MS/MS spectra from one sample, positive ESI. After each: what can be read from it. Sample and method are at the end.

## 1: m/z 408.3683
57.0703 2
89.0598 83
90.0631 4
107.0704 7 C4H11O3+
133.0862 42
134.0894 3
151.0967 8 C6H15O4+
177.1125 7
195.1232 100 C8H19O5+
196.1266 9
-> [M+NH4]+ of C22H46O5; a weak lead is 2-[2-[2-(2-tetradecoxyethoxy)ethoxy]ethoxy]ethanol, CCCCCCCCCCCCCCOCCOCCOCCOCCO or something close to it. Confidence 0.64. Retention time: 451 s.
Structure candidates for C22H46O5 [M+NH4]+, most likely first: 2-[2-[2-(2-tetradecoxyethoxy)ethoxy]ethoxy]ethanol, CCCCCCCCCCCCCCOCCOCCOCCOCCO, p=0.64; other, p=0.36

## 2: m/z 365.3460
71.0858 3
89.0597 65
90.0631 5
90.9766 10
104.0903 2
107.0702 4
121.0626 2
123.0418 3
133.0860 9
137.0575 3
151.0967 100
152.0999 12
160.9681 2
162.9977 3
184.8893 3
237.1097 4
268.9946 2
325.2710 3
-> Fragments with one fitting formula: 151.0967 C6H15O4+, 133.0860 C6H13O3+, 89.0597 C4H9O2+. Retention time: 453 s.

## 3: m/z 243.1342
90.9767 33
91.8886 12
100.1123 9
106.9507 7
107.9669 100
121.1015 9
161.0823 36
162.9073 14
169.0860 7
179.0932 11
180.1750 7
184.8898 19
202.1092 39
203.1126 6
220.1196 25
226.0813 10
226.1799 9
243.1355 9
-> Fragments with one fitting formula: 161.0823 C8H9N4+, 121.1015 C9H13+, 100.1123 C6H14N+. Retention time: 454 s.

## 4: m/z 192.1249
59.0609 29 C2H7N2+
70.0654 27 C4H8N+
83.0605 19 C4H7N2+
85.0761 33 C4H9N2+
89.0598 100
97.0761 24 C5H9N2+ (C4H5N3 lost)
109.0763 29 C6H9N2+ (C3H5N3 lost)
110.0716 46 C5H8N3+ (C4H6N2 lost)
111.0918 54 C6H11N2+ (C3H3N3 lost)
112.0870 52 C5H10N3+ (C4H4N2 lost)
114.1030 25 C5H12N3+ (C4H2N2 lost)
124.0873 33 C6H10N3+ (C3H4N2 lost)
135.0444 35
136.0874 58 C7H10N3+ (C2H4N2 lost)
138.1028 26 C7H12N3+ (C2H2N2 lost)
151.0982 40 C7H11N4+ (C2H3N lost)
153.1136 67 C7H13N4+ (C2HN lost)
177.1138 25
-> Ion formula probably C9H14N5+. This scan alone may not settle the call. Confidence 0.85. Retention time: 454 s.

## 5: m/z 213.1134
70.0655 5 C4H8N+
72.0810 11
83.0858 5
88.0758 5
89.0598 5
91.0292 6 C5H3N2+
97.0647 4
97.0761 4 C5H9N2+
100.1120 16
132.0560 21 C7H6N3+ (C5H7N lost)
133.0638 8 C7H7N3+•
137.0965 9
139.0984 4
172.0748 5 C9H8N4+•
173.0828 27 C9H9N4+ (C3H4 lost)
174.0904 20 C9H10N4+•
195.1232 5
213.1138 100 C12H13N4+ (precursor)
-> Ion formula probably C12H13N4+. Confidence 0.54. Retention time: 456 s.

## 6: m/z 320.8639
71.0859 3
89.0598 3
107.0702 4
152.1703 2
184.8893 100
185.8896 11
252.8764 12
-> Likely inorganic or metal-containing ion. Confidence 0.80. Retention time: 458 s.

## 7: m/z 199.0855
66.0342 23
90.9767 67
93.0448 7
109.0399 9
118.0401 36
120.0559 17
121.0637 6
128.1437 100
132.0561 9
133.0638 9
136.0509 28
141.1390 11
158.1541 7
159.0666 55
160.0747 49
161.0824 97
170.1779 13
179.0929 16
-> Fragments with one fitting formula: 159.0666 C8H7N4+, 132.0561 C7H6N3+, 109.0399 C5H5N2O+, 93.0448 C5H5N2+, 66.0342 C4H4N+. Retention time: 458 s.

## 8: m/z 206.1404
70.0654 19 C4H8N+
73.0651 75
95.0604 24 C5H7N2+
110.0715 20 C5H8N3+ (C5H8N2 lost)
122.0714 31 C6H8N3+ (C4H8N2 lost)
123.0919 18 C7H11N2+ (C3H5N3 lost)
124.0872 41 C6H10N3+ (C4H6N2 lost)
137.0827 53 C6H9N4+ (C4H7N lost)
148.0869 32 C8H10N3+ (C2H6N2 lost)
150.1027 24 C8H12N3+ (C2H4N2 lost)
164.0934 38 C7H10N5+ (C3H6 lost)
165.0772 20
165.1137 100 C8H13N4+ (C2H3N lost)
166.0978 27
166.1090 20 C7H12N5+ (C3H4 lost)
189.1141 20 C10H13N4+ (NH3 lost)
190.0977 18
206.1403 33 C10H16N5+ (precursor)
-> Ion formula probably C10H16N5+. Confidence 0.88. Retention time: 459 s.

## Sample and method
Mass spectrometer: Q Exactive
Study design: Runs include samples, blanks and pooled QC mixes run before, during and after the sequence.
Method: start of sequence
Run type: pooled QC
Study: Laboratory UC Berkeley Metabolomics
